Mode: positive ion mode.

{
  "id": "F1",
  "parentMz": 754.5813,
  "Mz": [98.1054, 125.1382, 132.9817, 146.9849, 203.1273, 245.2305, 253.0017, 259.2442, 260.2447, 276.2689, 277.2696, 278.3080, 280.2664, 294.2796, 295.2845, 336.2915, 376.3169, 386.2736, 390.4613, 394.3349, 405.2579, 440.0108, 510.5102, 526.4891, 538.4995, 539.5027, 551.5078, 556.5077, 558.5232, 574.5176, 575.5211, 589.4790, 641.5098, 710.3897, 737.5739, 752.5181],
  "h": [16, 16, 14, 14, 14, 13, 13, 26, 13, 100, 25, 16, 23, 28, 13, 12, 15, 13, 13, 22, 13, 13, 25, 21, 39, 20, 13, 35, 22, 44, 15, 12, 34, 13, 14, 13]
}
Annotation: Probably HexCer 37:3;O3, C43H79NO9, as [M+H]+. It comes off at 657 s.
Peak assignments: 203.1273 C10H19O4+; 259.2442 C19H31+; 276.2689 C19H34N+; 294.2796 C19H36NO+; 336.2915 C21H38NO2+; 394.3349 C24H44NO3+; 405.2579 C31H33+; 551.5078 C35H67O4+; 556.5077 C37H66NO2+; 558.5232 C37H68NO2+; 574.5176 C37H68NO3+; 589.4790 C37H65O5+; 641.5098 C41H69O5+

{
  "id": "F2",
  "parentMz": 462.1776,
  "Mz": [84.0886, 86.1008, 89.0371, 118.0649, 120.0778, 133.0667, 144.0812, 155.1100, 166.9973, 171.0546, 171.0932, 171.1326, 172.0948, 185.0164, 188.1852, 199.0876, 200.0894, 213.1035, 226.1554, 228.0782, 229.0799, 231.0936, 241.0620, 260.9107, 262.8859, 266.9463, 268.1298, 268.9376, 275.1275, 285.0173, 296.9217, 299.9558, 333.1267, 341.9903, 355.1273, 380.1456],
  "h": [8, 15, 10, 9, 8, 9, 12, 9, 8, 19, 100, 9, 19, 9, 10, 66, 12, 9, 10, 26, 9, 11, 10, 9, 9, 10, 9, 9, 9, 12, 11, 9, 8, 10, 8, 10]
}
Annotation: Best ion formula, uncertain: C24H24N5O5+. It comes off at 274 s.

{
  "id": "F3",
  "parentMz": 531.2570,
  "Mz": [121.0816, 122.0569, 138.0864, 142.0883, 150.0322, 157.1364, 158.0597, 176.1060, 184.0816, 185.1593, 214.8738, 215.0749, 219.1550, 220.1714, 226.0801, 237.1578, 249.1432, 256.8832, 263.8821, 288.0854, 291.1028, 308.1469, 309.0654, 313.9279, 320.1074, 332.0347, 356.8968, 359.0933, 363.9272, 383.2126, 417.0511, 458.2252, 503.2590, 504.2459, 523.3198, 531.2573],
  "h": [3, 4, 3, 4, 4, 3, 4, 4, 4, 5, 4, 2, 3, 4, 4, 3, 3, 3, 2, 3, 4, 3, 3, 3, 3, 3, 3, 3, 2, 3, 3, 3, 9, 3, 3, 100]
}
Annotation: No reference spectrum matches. No confident formula. Mass differences fit HCN to 504.2459, CO to 503.2590. It comes off at 333 s.

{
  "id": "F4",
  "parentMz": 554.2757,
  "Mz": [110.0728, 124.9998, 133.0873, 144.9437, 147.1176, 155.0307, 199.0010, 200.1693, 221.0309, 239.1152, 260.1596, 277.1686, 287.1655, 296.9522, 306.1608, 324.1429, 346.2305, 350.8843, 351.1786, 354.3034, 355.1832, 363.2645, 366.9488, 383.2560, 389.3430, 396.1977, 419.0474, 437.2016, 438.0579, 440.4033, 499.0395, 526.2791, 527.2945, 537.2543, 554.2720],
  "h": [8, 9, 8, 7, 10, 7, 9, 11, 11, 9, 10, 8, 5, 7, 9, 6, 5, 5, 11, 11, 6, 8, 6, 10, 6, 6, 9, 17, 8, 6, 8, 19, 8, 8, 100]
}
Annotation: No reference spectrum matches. No confident formula. Mass differences fit CO to 526.2791. Fragments with one fitting formula: 147.1176 C11H15+. It comes off at 373 s.

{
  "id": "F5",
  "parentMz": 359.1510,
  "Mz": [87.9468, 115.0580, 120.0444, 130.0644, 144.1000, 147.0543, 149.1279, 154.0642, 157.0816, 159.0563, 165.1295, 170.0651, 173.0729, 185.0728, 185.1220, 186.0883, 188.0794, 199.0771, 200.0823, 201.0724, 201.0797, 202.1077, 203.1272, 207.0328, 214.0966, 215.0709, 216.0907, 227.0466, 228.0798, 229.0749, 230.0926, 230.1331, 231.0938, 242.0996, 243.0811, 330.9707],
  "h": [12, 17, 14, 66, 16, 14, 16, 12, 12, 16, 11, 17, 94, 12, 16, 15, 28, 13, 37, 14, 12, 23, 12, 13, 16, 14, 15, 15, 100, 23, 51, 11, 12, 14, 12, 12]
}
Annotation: Tentatively Fumiquinazoline F, CC1N=C(O)C(Cc2c[nH]c3ccccc23)n2c1nc1ccccc1c2=O or a related isomer (C21H18N4O2, [M+H]+). Class: Diazanaphthalenes. It comes off at 301 s.
Peak assignments: 120.0444 C7H6NO+; 130.0644 C9H8N+; 147.0543 C8H7N2O+; 154.0642 C11H8N+; 159.0563 C9H7N2O+; 199.0771 C13H11O2+; 200.0823 C11H10N3O+; 214.0966 C12H12N3O+; 228.0798 C17H10N+; 229.0749 C16H9N2+; 230.0926 C12H12N3O2+; 243.0811 C18H11O+
Ranked candidates for C21H18N4O2 [M+H]+: Fumiquinazoline F, CC1N=C(O)C(Cc2c[nH]c3ccccc23)n2c1nc1ccccc1c2=O: 0.46; CC1NC(=O)C(Cn2ccc3ccccc32)n2c1nc1ccccc1c2=O: 0.07; CC1c2nc3ccccc3c(=O)n2CC(=O)N1Cc1c[nH]c2ccccc12: 0.05; CC1C(=O)NC(Cc2c[nH]c3ccccc23)c2nc3ccccc3c(=O)n21: 0.04; not listed: 0.38

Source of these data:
Study organism: Homo sapiens
Acquired on: maXis
Preparation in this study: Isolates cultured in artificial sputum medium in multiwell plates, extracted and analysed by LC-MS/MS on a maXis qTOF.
Medium: artificial sputum medium
Material: culture
Title: CF Strains ASM Media
